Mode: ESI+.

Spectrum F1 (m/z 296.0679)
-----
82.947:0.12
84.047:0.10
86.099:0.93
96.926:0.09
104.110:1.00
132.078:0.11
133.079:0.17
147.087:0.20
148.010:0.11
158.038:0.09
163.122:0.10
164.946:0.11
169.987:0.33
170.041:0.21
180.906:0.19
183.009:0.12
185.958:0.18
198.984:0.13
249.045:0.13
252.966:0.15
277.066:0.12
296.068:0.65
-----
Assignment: Tentative composition C8H20KNO6P+. A better scan would help confirm this. Much of the strong signal is not assigned to this ion. RT = 16 s

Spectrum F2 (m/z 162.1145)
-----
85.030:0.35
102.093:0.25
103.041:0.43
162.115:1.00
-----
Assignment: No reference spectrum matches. Formula: undetermined. Precursor loses C3H9N to 103.041, C2H4O2 to 102.093. RT = 20 s

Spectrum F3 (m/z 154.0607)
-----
83.062:0.08
85.015:0.07
85.077:0.10
107.000:0.05
110.073:0.08 <C5H8N3+ (CO2 lost)>
119.003:0.08
123.090:0.05
127.036:0.07
136.051:1.00 <C6H6N3O+ (H2O lost)>
150.038:0.08
-----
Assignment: Likely formula C6H7N3O2 ([M+H]+, ion C6H8N3O2+). A better scan would help confirm this. RT = 20 s

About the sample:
Source: Mus musculus
Mass spectrometer: maXis
Health: uninfected control
Material: heart tissue
Data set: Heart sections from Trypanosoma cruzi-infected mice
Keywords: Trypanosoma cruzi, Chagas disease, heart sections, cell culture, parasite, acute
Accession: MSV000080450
